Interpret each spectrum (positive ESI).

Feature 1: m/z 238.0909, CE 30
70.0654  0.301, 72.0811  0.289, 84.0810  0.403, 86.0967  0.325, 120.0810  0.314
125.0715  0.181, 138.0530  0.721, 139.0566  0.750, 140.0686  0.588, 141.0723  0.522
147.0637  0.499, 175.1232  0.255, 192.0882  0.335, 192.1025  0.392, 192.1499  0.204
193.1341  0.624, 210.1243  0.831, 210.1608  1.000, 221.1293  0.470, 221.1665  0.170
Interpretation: Low-mass fragments fit 120.0810 C8H10N+, 86.0967 C5H12N+, 84.0810 C5H10N+, 72.0811 C4H10N+, 70.0654 C4H8N+.

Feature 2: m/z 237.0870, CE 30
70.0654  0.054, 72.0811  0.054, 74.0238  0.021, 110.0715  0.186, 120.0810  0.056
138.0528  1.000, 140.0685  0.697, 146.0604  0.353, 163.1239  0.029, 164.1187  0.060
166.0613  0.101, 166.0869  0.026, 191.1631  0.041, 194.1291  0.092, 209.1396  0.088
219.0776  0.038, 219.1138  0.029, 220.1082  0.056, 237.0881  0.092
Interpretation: Composition C11H13N2O4+; not identified further. A better scan would help confirm this.

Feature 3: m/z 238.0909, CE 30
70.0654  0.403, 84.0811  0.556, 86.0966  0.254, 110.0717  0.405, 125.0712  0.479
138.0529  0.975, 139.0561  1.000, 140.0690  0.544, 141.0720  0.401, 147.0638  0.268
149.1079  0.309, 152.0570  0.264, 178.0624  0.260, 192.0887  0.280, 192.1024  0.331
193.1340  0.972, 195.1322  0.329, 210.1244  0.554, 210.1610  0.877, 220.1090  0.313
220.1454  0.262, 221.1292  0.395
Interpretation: Low-mass fragments fit 110.0717 C5H8N3+, 86.0966 C5H12N+, 84.0811 C5H10N+, 70.0654 C4H8N+.

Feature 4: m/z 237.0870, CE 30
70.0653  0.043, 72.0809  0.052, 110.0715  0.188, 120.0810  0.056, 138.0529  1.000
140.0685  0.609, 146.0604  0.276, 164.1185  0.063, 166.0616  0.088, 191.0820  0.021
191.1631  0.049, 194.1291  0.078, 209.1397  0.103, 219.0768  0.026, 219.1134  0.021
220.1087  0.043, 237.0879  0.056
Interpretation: Composition C11H13N2O4+; not identified further. A better scan would help confirm this.

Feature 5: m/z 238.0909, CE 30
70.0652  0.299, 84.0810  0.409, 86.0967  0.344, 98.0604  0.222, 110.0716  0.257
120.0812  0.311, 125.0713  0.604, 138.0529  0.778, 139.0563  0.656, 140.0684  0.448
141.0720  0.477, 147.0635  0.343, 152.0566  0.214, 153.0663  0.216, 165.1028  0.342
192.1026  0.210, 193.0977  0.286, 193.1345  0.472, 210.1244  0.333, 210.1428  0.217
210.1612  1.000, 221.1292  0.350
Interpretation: Low-mass fragments fit 120.0812 C8H10N+, 110.0716 C5H8N3+, 98.0604 C5H8NO+, 86.0967 C5H12N+, 84.0810 C5H10N+, 70.0652 C4H8N+.

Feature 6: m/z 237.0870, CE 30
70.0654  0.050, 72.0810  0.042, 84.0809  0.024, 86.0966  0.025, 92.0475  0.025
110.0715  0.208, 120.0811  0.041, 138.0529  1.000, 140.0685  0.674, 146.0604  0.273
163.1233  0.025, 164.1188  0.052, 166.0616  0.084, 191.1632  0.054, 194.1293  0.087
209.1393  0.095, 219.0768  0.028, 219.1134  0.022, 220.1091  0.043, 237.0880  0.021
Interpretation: Composition C11H13N2O4+; not identified further. A better scan would help confirm this.

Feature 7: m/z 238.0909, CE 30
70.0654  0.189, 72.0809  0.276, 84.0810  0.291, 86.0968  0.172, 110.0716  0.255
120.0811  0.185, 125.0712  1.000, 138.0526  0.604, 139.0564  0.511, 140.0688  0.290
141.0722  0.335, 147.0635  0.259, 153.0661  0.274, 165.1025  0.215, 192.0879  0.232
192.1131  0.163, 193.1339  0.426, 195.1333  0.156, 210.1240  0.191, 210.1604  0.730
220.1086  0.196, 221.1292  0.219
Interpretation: Low-mass fragments fit 120.0811 C8H10N+, 110.0716 C5H8N3+, 86.0968 C5H12N+, 84.0810 C5H10N+, 72.0809 C4H10N+, 70.0654 C4H8N+.

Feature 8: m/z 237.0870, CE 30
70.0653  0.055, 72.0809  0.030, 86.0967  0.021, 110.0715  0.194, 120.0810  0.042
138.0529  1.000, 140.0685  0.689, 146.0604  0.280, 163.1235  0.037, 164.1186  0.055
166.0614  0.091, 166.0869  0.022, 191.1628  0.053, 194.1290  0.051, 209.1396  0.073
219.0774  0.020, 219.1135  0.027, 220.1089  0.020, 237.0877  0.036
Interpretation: Composition C11H13N2O4+; not identified further. A better scan would help confirm this.

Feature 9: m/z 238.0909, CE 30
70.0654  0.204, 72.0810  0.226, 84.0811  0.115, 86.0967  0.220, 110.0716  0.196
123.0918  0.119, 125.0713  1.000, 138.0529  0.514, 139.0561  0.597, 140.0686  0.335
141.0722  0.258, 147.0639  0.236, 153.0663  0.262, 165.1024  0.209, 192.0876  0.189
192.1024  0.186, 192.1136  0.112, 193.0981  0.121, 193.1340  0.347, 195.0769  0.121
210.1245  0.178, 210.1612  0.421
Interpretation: Low-mass fragments fit 110.0716 C5H8N3+, 86.0967 C5H12N+, 84.0811 C5H10N+, 72.0810 C4H10N+, 70.0654 C4H8N+.

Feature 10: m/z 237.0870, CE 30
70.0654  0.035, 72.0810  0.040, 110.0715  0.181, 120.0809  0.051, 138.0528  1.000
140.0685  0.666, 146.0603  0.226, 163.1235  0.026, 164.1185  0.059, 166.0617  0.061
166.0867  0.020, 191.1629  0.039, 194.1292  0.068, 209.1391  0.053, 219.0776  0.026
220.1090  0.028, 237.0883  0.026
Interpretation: Composition C11H13N2O4+; not identified further. A better scan would help confirm this.

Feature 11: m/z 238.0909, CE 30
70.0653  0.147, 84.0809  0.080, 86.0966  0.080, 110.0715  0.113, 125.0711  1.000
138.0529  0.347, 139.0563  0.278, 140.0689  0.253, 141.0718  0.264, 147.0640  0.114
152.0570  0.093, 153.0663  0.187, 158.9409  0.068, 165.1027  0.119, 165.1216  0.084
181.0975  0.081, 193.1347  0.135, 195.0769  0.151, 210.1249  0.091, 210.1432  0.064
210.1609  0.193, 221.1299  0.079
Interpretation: Low-mass fragments fit 110.0715 C5H8N3+, 86.0966 C5H12N+, 84.0809 C5H10N+, 70.0653 C4H8N+.

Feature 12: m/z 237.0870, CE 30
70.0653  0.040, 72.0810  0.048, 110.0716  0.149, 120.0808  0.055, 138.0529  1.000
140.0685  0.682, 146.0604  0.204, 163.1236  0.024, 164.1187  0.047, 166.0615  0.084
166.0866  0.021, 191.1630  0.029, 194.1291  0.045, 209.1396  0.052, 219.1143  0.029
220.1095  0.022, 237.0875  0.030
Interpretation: Composition C11H13N2O4+; not identified further. A better scan would help confirm this. Much of the strong signal is not assigned to this ion.

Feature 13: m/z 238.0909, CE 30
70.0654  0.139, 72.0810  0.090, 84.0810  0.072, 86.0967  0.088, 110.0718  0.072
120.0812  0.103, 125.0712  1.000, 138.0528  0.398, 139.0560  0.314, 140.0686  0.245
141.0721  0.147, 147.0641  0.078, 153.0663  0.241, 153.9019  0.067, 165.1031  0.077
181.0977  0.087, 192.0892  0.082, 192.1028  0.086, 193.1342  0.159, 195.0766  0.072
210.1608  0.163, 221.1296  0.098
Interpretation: Low-mass fragments fit 165.1031 C9H13N2O+, 120.0812 C8H10N+, 110.0718 C5H8N3+, 86.0967 C5H12N+, 84.0810 C5H10N+, 72.0810 C4H10N+, 70.0654 C4H8N+.

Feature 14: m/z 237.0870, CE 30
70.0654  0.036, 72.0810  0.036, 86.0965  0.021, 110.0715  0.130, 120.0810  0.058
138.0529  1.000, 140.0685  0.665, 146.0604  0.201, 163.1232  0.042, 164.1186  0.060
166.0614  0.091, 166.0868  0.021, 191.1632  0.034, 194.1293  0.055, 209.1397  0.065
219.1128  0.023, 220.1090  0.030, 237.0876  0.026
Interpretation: Composition C11H13N2O4+; not identified further. A better scan would help confirm this. Much of the strong signal is not assigned to this ion.

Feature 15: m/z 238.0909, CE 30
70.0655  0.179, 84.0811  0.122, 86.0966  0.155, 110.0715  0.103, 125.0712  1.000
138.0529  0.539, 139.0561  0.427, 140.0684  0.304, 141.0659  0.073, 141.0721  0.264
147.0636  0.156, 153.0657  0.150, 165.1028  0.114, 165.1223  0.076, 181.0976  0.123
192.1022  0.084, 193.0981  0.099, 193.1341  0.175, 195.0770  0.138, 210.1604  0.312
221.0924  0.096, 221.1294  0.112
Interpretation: Low-mass fragments fit 141.0659 C6H9N2O2+, 110.0715 C5H8N3+, 86.0966 C5H12N+, 84.0811 C5H10N+, 70.0655 C4H8N+.

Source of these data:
Source: Bacteroides uniformis
MS platform: Thermo Orbitrap Exploris 480
Study design: Culture supernatants of Bacteroides uniformis strains isolated from the gut microbiota of donors were profiled for indole derivatives. The design compares strains by donor group, with three replicate cultures per strain.
Material: culture supernatant
Strain: strain E1
Medium: tryptic soy broth
Sample: chromatography: Reversed phase; CORTECS UPLC T3 (50 x 2.1mm, 1.6um); sample source: Human gut bacteria
Data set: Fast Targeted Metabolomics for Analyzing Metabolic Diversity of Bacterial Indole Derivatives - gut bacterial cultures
